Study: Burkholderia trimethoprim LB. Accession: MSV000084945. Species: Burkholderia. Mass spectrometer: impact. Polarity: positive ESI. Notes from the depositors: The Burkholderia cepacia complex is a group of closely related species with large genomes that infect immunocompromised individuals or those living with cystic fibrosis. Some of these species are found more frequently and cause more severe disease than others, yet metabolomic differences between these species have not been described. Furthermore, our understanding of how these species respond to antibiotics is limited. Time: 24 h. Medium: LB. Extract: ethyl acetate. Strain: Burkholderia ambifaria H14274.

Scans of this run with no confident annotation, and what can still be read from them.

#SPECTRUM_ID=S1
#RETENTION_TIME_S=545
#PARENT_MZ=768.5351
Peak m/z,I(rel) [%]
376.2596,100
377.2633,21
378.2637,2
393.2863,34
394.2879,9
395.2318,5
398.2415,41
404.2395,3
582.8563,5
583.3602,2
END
Best ion formula, uncertain: C42H70N7O6+. This ion alone may not settle the call.
Peak formulas, by exact mass: m/z 376.2596 C21H34N3O3+ | m/z 393.2863 C21H37N4O3+ | m/z 395.2318 C24H31N2O3+

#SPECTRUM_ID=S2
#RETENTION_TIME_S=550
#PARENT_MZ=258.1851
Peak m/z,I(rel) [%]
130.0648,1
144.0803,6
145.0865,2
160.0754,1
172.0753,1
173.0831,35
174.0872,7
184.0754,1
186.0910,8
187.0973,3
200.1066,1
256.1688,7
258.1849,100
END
Likely HMHQ, CCCCCCCc1[nH]c2ccccc2c(=O)c1C (C17H23NO, [M+H]+). Likely class: Quinolines and derivatives.
Peak formulas, by exact mass: m/z 144.0803 C10H10N+ loss of C7H14O | m/z 173.0831 C11H11NO+• | m/z 186.0910 C12H12NO+ (*CCc1[nH]c2ccccc2c(=O)c1C) | m/z 258.1849 precursor
Chance of each structure for C17H23NO [M+H]+: HMHQ, CCCCCCCc1[nH]c2ccccc2c(=O)c1C (0.83) | not listed (0.17)

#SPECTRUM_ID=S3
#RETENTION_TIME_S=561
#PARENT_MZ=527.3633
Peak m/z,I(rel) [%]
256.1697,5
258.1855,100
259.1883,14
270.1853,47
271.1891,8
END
Best ion formula, uncertain: C35H47N2O2+.
Peak formulas, by exact mass: m/z 256.1697 C17H22NO+ | m/z 258.1855 C17H24NO+ | m/z 270.1853 C18H24NO+

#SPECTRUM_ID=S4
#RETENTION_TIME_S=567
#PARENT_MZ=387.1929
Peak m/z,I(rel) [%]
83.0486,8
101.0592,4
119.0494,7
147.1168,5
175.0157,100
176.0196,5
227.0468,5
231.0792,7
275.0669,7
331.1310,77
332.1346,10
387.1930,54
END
Best ion formula, uncertain: C19H32O6P+.
Peak formulas, by exact mass: m/z 83.0486 C5H7O+ | m/z 119.0494 C8H7O+ | m/z 147.1168 C11H15+ | m/z 175.0157 C6H8O4P+ | m/z 227.0468 C10H12O4P+ loss of C9H20O2 | m/z 275.0669 C11H16O6P+ loss of C8H16 | m/z 331.1310 C15H24O6P+ loss of C4H8 | m/z 387.1930 precursor
Chance of each structure for C19H31O6P [M+H]+: CC(C)(C)c1ccc(OP2(=O)OCC(CO)(CO)CO2)c(C(C)(C)C)c1 (in silico) (0.18) | not listed (0.82)

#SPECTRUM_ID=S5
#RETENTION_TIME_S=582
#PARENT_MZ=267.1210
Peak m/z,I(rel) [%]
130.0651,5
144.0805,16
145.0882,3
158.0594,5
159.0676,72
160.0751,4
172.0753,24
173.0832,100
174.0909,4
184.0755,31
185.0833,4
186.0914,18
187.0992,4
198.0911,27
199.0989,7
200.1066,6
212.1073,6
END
Probably not a sample metabolite as such: calcium adduct ion, CaC8H23N2O5+.

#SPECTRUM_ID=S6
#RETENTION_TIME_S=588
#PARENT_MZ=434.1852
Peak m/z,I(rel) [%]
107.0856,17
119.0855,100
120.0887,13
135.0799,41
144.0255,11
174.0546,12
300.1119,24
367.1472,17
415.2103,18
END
By mass alone: 119.0855 C9H11+, 107.0856 C8H11+. Formula: undetermined. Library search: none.

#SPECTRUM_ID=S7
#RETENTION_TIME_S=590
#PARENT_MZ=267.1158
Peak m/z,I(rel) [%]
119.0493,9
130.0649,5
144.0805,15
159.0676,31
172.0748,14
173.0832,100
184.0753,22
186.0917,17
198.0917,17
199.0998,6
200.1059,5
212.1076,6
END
Candidate ion formulas, none certain: C13H19N2O2S+, score 0.86. Top candidate: [M+H]+ of C13H18N2O2S. If C13H19N2O2S+: fragments: 200.1059 C13H14NO+, 198.0917 C13H12NO+, 186.0917 C12H12NO+, 184.0753 C12H10NO+, 172.0748 C11H10NO+, 144.0805 C10H10N+, 130.0649 C9H8N+, 119.0493 C8H7O+. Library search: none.

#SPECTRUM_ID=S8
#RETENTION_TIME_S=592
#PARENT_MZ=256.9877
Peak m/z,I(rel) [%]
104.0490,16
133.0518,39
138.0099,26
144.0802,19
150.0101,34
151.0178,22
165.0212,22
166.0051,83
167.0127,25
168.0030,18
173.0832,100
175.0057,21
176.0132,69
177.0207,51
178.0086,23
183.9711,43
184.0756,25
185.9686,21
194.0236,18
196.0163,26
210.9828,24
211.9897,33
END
C10H7Cl2N2O2+; most likely C10H6Cl2N2O2 as [M+H]+. No structure assigned.
Peak formulas, by exact mass: m/z 104.0490 C7H6N+ loss of C3HCl2NO2 | m/z 133.0518 C8H7NO+• | m/z 138.0099 C7H5ClN+ loss of C3H2ClNO2 | m/z 150.0101 C8H5ClN+ loss of C2H2ClNO2 | m/z 151.0178 C8H6ClN+• | m/z 165.0212 C8H6ClN2+ loss of C2HClO2 | m/z 166.0051 C8H5ClNO+ loss of C2H2ClNO | m/z 167.0127 C8H6ClNO+• | m/z 175.0057 C9H4ClN2+ loss of CH3ClO2 | m/z 176.0132 C9H5ClN2+• | m/z 177.0207 C9H6ClN2+ loss of CHClO2 | m/z 183.9711 C8H4Cl2N+ loss of C2H3NO2 | m/z 194.0236 C9H7ClN2O+• | m/z 196.0163 C9H7ClNO2+ loss of CClN | m/z 210.9828 C9H5Cl2N2+ loss of CH2O2 | m/z 211.9897 C9H6Cl2N2+•

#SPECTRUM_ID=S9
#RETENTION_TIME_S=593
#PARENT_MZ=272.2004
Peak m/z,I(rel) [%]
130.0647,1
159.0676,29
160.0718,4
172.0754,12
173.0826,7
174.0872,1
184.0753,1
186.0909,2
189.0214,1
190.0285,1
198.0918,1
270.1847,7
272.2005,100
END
Likely 2-Nonylquinolin-4(1h)-One, CCCCCCCCCc1cc(=O)c2ccccc2[nH]1 or a close isomer (C18H25NO, [M+H]+).
Peak formulas, by exact mass: m/z 159.0676 C10H9NO+• | m/z 172.0754 C11H10NO+ loss of C7H16 | m/z 173.0826 C11H11NO+• | m/z 186.0909 C12H12NO+ loss of C6H14 | m/z 272.2005 precursor
Chance of each structure for C18H25NO [M+H]+: 2-Nonylquinolin-4(1h)-One, CCCCCCCCCc1cc(=O)c2ccccc2[nH]1 (0.40) | 3-methyl-2-octyl-1H-quinolin-4-one, CCCCCCCCc1[nH]c2ccccc2c(=O)c1C (0.04) | not listed (0.56)

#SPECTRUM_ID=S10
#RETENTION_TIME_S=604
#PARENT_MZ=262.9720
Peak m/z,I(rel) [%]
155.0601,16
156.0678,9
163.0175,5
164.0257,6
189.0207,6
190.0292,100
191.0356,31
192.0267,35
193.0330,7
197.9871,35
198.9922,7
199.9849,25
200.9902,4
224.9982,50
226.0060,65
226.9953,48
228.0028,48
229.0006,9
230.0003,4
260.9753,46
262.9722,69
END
Best ion formula, uncertain: C10H8Cl3N2+. What was isolated is the M+2 isotope of that ion.

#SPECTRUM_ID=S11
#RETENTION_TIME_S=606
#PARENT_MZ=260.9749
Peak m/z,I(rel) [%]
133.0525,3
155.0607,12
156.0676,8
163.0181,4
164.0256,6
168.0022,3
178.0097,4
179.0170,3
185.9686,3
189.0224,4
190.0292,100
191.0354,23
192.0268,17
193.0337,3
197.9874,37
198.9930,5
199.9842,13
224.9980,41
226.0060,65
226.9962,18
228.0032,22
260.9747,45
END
C10H8Cl3N2+; most likely C10H7Cl3N2 as [M+H]+. No structure assigned.

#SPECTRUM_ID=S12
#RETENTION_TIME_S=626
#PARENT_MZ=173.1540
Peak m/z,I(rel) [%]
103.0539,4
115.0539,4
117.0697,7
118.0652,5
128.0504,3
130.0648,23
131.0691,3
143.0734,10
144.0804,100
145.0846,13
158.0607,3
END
Formula: undetermined. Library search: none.

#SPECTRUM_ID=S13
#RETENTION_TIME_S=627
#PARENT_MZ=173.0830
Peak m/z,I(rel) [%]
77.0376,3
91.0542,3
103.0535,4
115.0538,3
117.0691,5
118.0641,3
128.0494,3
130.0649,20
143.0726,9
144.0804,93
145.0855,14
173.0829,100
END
By mass alone: 144.0804 C10H10N+, 130.0649 C9H8N+, 117.0691 C9H9+. Often a marker: 130.0649 (indole methylene); isomers are possible. Formula: undetermined. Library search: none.

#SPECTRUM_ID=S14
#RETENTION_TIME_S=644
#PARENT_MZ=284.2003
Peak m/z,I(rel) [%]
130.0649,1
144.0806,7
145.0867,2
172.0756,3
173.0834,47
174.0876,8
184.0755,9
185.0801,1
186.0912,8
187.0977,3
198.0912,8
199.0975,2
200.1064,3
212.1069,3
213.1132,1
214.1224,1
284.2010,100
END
[M+H]+ of C19H25NO; best candidate, uncertain: 3-methyl-2-[(E)-non-2-enyl]-1H-quinolin-4-one, CCCCCCC=CCc1[nH]c2ccccc2c(=O)c1C. Likely class: Quinolines and derivatives.
Peak formulas, by exact mass: m/z 144.0806 C10H10N+ loss of C9H16O | m/z 172.0756 C11H10NO+ loss of C8H16 | m/z 173.0834 C11H11NO+• | m/z 184.0755 C12H10NO+ loss of C7H16 | m/z 186.0912 C12H12NO+ loss of C7H14 | m/z 198.0912 C13H12NO+ loss of C6H14 | m/z 200.1064 C13H14NO+ loss of C6H12 | m/z 212.1069 C14H14NO+ loss of C5H12 | m/z 284.2010 precursor
Chance of each structure for C19H25NO [M+H]+: 3-methyl-2-[(E)-non-2-enyl]-1H-quinolin-4-one, CCCCCCC=CCc1[nH]c2ccccc2c(=O)c1C (0.62) | 2-methyl-3-[(Z)-non-2-enyl]-1H-quinolin-4-one, CCCCCCC=CCc1c(C)[nH]c2ccccc2c1=O (0.06) | not listed (0.32)

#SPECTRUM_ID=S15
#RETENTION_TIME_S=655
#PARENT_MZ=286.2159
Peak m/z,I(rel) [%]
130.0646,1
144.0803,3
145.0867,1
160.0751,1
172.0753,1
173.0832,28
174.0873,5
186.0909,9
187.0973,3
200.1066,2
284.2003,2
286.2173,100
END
Likely HMNQ, CCCCCCCCCc1[nH]c2ccccc2c(=O)c1C (C19H27NO, [M+H]+).
Peak formulas, by exact mass: m/z 144.0803 C10H10N+ loss of C9H18O | m/z 173.0832 C11H11NO+• | m/z 186.0909 C12H12NO+ (*CCc1[nH]c2ccccc2c(=O)c1C) | m/z 200.1066 C13H14NO+ (*CCCc1[nH]c2ccccc2c(=O)c1C) | m/z 286.2173 precursor
Chance of each structure for C19H27NO [M+H]+: HMNQ, CCCCCCCCCc1[nH]c2ccccc2c(=O)c1C (0.81) | not listed (0.19)

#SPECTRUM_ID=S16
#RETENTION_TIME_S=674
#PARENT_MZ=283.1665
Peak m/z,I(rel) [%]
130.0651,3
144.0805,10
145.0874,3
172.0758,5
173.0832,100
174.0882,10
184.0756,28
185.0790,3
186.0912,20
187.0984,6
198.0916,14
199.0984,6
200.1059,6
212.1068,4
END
Candidate ion formulas, none certain: C14H23N2O4+, score 0.17. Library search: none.

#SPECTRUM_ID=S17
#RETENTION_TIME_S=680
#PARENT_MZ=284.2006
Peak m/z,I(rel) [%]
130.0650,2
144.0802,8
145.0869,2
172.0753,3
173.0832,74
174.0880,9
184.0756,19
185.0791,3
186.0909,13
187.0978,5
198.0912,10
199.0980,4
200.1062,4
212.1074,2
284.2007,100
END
[M+H]+ of C19H25NO; best candidate, uncertain: 3-methyl-2-[(E)-non-2-enyl]-1H-quinolin-4-one, CCCCCCC=CCc1[nH]c2ccccc2c(=O)c1C. Likely class: Quinolines and derivatives.
Peak formulas, by exact mass: m/z 144.0802 C10H10N+ loss of C9H16O | m/z 172.0753 C11H10NO+ loss of C8H16 | m/z 173.0832 C11H11NO+• | m/z 184.0756 C12H10NO+ loss of C7H16 | m/z 186.0909 C12H12NO+ loss of C7H14 | m/z 198.0912 C13H12NO+ loss of C6H14 | m/z 200.1062 C13H14NO+ loss of C6H12 | m/z 284.2007 precursor
Chance of each structure for C19H25NO [M+H]+: 3-methyl-2-[(E)-non-2-enyl]-1H-quinolin-4-one, CCCCCCC=CCc1[nH]c2ccccc2c(=O)c1C (0.62) | 2-methyl-3-[(Z)-non-2-enyl]-1H-quinolin-4-one, CCCCCCC=CCc1c(C)[nH]c2ccccc2c1=O (0.06) | not listed (0.32)

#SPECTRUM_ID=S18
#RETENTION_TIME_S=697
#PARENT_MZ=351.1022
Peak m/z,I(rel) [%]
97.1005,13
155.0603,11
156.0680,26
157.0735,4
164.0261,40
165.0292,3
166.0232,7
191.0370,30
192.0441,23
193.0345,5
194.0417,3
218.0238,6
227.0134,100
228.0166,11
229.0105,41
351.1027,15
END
Best ion formula, uncertain: C18H21Cl2N2O+.
Peak formulas, by exact mass: m/z 97.1005 C7H13+ | m/z 155.0603 C10H7N2+ loss of C8H14Cl2O | m/z 156.0680 C10H8N2+• | m/z 164.0261 C9H7ClN+ loss of C9H14ClNO | m/z 191.0370 C10H8ClN2+ loss of C8H13ClO | m/z 227.0134 C10H9Cl2N2+ loss of C8H12O | m/z 351.1027 precursor

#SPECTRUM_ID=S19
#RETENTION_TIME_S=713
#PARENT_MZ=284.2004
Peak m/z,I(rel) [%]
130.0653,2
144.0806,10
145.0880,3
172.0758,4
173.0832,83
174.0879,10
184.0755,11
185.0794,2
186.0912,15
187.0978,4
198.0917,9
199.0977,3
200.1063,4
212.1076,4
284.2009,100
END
[M+H]+ of C19H25NO; best candidate, uncertain: 3-methyl-2-[(E)-non-2-enyl]-1H-quinolin-4-one, CCCCCCC=CCc1[nH]c2ccccc2c(=O)c1C. Likely class: Quinolines and derivatives.
Peak formulas, by exact mass: m/z 144.0806 C10H10N+ loss of C9H16O | m/z 172.0758 C11H10NO+ loss of C8H16 | m/z 173.0832 C11H11NO+• | m/z 184.0755 C12H10NO+ loss of C7H16 | m/z 186.0912 C12H12NO+ loss of C7H14 | m/z 198.0917 C13H12NO+ loss of C6H14 | m/z 200.1063 C13H14NO+ loss of C6H12 | m/z 212.1076 C14H14NO+ loss of C5H12 | m/z 284.2009 precursor
Chance of each structure for C19H25NO [M+H]+: 3-methyl-2-[(E)-non-2-enyl]-1H-quinolin-4-one, CCCCCCC=CCc1[nH]c2ccccc2c(=O)c1C (0.62) | 2-methyl-3-[(Z)-non-2-enyl]-1H-quinolin-4-one, CCCCCCC=CCc1c(C)[nH]c2ccccc2c1=O (0.06) | not listed (0.32)

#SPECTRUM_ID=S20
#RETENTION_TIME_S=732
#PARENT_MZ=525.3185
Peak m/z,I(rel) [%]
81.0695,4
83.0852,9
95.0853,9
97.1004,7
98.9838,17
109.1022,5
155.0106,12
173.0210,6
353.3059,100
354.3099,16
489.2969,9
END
C25H50O9P+; most likely C25H49O9P as [M+H]+. No structure assigned.
Peak formulas, by exact mass: m/z 81.0695 C6H9+ | m/z 83.0852 C6H11+ | m/z 95.0853 C7H11+ | m/z 97.1004 C7H13+ | m/z 98.9838 H4O4P+ | m/z 155.0106 C3H8O5P+ | m/z 173.0210 C3H10O6P+ | m/z 353.3059 C22H41O3+ loss of C3H9O6P | m/z 489.2969 C25H46O7P+ loss of 2 H2O

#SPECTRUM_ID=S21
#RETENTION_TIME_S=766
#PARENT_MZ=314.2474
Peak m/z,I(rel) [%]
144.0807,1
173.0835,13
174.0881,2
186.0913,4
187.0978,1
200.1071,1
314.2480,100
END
Tentatively 3-methyl-2-undecyl-1H-quinolin-4-one, CCCCCCCCCCCc1[nH]c2ccccc2c(=O)c1C or a related isomer (C21H31NO, [M+H]+). Likely class: Quinolines and derivatives.
Peak formulas, by exact mass: m/z 144.0807 C10H10N+ loss of C11H22O | m/z 173.0835 C11H11NO+• | m/z 186.0913 C12H12NO+ loss of C9H20 | m/z 200.1071 C13H14NO+ loss of C8H18 | m/z 314.2480 precursor
Chance of each structure for C21H31NO [M+H]+: 3-methyl-2-undecyl-1H-quinolin-4-one, CCCCCCCCCCCc1[nH]c2ccccc2c(=O)c1C (0.60) | 1-methyl-2-undecylquinolin-4-one, CCCCCCCCCCCc1cc(=O)c2ccccc2n1C (0.12) | not listed (0.28)

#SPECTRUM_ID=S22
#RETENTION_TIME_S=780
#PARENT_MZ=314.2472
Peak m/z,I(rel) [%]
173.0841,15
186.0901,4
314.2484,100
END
Tentatively 3-methyl-2-undecyl-1H-quinolin-4-one, CCCCCCCCCCCc1[nH]c2ccccc2c(=O)c1C or a related isomer (C21H31NO, [M+H]+).
Peak formulas, by exact mass: m/z 173.0841 C11H11NO+• | m/z 314.2484 precursor
Chance of each structure for C21H31NO [M+H]+: 3-methyl-2-undecyl-1H-quinolin-4-one, CCCCCCCCCCCc1[nH]c2ccccc2c(=O)c1C (0.59) | 1-methyl-2-undecylquinolin-4-one, CCCCCCCCCCCc1cc(=O)c2ccccc2n1C (0.12) | not listed (0.29)
